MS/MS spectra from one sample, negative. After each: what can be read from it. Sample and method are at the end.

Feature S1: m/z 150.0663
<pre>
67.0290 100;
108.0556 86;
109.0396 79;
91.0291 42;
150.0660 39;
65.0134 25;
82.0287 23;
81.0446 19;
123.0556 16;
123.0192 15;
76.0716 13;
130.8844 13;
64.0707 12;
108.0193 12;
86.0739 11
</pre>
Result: Mass differences fit HCN to 123.0556, C2H2O to 108.0556, C3H6 to 108.0193. It comes off at 3.4 min. Collision energy 35.

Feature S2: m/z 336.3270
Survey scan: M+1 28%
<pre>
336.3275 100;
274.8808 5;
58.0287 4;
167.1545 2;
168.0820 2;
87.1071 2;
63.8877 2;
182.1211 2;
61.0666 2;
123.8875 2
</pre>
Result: Tentative composition C22H42NO-. A better scan would help confirm this. It comes off at 4.1 min. Collision energy 35.

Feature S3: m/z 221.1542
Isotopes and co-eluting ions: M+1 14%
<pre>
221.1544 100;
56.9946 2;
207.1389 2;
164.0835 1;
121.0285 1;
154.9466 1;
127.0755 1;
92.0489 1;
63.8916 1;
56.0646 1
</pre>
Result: Tentative composition C14H21O2-. A better scan would help confirm this. It comes off at 3.6 min. Collision energy 35.

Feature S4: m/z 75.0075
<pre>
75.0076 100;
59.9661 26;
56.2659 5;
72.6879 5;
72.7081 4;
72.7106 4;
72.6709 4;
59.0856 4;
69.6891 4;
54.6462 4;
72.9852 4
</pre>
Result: Reads as inorganic or metal-containing ion. A better scan would help confirm this. It comes off at 3.4 min. Collision energy 35.

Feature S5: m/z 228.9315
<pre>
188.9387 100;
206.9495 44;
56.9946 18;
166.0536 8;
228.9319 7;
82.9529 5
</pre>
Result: Reads as inorganic or metal-containing ion. It comes off at 3.8 min. Collision energy 35.

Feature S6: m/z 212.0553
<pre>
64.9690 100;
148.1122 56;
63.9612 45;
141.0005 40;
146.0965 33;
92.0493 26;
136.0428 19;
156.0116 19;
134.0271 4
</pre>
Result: Tentative composition C9H10NO5-. This spectrum alone may not be enough to confirm it. It comes off at 4.2 min. Collision energy 35.

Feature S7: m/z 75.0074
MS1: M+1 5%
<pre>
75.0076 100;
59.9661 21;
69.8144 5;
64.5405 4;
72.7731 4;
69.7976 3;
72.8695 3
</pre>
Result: Reads as inorganic or metal-containing ion. A better scan would help confirm this. It comes off at 4.4 min. Collision energy 35.

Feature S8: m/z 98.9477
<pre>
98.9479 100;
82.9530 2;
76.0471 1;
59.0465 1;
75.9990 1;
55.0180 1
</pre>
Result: Reads as inorganic or metal-containing ion. A better scan would help confirm this. It comes off at 4.1 min. Collision energy 35.

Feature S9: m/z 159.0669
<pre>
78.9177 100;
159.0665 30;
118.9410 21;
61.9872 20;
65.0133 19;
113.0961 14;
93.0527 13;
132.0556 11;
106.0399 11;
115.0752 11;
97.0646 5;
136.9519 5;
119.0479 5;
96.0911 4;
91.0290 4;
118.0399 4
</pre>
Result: Tentative composition C8H7N4-. A better scan would help confirm this. Much of the strong signal is not assigned to this ion. It comes off at 3.5 min. Collision energy 35.

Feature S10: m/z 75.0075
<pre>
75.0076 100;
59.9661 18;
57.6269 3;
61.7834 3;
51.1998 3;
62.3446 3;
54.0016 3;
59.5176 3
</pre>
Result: Reads as inorganic or metal-containing ion. A better scan would help confirm this. It comes off at 3.8 min. Collision energy 35.

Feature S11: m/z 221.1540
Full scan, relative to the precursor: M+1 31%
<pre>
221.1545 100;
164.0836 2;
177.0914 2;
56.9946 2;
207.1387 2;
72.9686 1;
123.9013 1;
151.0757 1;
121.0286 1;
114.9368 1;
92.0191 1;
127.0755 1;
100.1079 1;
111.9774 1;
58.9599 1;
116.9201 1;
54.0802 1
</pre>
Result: Composition C14H21O2-; not identified further. A better scan would help confirm this. It comes off at 4.0 min. Collision energy 35.

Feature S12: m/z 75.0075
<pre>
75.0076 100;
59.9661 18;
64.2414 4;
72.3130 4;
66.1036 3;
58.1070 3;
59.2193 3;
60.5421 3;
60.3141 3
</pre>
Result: Reads as inorganic or metal-containing ion. A better scan would help confirm this. It comes off at 3.6 min. Collision energy 35.

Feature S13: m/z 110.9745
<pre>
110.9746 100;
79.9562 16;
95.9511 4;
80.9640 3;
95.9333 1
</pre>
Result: Reads as inorganic or metal-containing ion. It comes off at 4.3 min. Collision energy 35.

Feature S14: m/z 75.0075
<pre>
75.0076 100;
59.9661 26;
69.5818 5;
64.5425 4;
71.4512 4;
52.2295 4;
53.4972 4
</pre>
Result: Reads as inorganic or metal-containing ion. A better scan would help confirm this. It comes off at 4.2 min. Collision energy 35.

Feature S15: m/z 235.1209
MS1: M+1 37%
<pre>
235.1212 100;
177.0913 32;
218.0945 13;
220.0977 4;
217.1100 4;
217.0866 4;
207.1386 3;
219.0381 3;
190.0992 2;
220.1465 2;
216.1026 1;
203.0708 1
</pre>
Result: Mass differences fit NH3 to 218.0945, H2O to 217.1100. It comes off at 4.0 min. Collision energy 35.

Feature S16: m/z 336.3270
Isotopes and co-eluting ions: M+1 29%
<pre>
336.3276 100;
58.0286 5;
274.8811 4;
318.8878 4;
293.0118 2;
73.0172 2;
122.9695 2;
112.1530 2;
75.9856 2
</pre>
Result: Composition C22H42NO-; not identified further. A better scan would help confirm this. It comes off at 3.5 min. Collision energy 35.

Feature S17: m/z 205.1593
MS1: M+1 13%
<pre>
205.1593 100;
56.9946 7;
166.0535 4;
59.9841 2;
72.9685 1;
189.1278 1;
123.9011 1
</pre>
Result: Tentative composition C14H21O-. Possibly formed in the source. It comes off at 3.8 min. Collision energy 35.

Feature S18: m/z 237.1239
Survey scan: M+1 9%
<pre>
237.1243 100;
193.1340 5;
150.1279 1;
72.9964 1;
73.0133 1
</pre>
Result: Composition C12H17N2O3-; not identified further. A better scan would help confirm this. It comes off at 4.6 min. Collision energy 35.

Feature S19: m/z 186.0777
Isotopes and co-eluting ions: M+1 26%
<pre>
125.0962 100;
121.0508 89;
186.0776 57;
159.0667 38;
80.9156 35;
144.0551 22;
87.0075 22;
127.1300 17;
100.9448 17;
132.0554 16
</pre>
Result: Mass differences fit HCN to 159.0667. By mass alone: 159.0667 C7H11O4-. It comes off at 3.9 min. Collision energy 35.

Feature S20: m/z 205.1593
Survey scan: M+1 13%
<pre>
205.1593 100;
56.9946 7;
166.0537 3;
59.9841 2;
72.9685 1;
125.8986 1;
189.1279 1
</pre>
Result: Tentative composition C14H21O-. Possibly formed in the source. It comes off at 4.6 min. Collision energy 35.

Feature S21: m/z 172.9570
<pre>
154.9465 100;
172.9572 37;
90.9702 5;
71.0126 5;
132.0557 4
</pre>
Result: Mass differences fit H2O to 154.9465. Candidate ion formulas, none certain: C7H3Cl2O- (37% of fragment height). If right, neutral C7H4Cl2O, [M-H]-. It comes off at 3.6 min. Collision energy 35.

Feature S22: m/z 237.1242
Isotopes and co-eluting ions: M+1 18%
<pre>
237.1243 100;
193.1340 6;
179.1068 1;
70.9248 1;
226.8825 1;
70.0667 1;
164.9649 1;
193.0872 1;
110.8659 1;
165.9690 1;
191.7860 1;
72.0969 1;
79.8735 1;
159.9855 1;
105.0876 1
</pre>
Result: Composition C12H17N2O3-; not identified further. A better scan would help confirm this. It comes off at 3.8 min. Collision energy 35.

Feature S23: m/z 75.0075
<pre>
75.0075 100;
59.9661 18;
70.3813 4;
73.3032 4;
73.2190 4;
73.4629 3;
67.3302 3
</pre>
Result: Reads as inorganic or metal-containing ion. A better scan would help confirm this. It comes off at 4.6 min. Collision energy 35.

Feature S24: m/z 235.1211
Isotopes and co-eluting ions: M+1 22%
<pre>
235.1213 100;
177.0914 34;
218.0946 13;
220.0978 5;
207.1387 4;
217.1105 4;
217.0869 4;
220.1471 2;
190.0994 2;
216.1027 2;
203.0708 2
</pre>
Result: Mass differences fit NH3 to 218.0946, H2O to 217.1105. It comes off at 4.4 min. Collision energy 35.

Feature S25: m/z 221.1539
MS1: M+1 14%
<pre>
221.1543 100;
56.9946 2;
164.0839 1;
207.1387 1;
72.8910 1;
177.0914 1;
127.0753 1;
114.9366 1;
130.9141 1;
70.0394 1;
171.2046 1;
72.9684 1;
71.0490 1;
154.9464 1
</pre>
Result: Tentative composition C14H21O2-. A better scan would help confirm this. It comes off at 4.5 min. Collision energy 35.

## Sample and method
Acquired on: Q Exactive
Setting: Puget Sound seawater, 8 m depth, summer
Method: HILIC negative mode DDA
Latitude and longitude as deposited: 48.15 N, 123.01 W
Treatment: 13C7,15N-labelled homarine
Material: marine particulate matter on filter
Time: 24 hours
Dose: 90 nM
Data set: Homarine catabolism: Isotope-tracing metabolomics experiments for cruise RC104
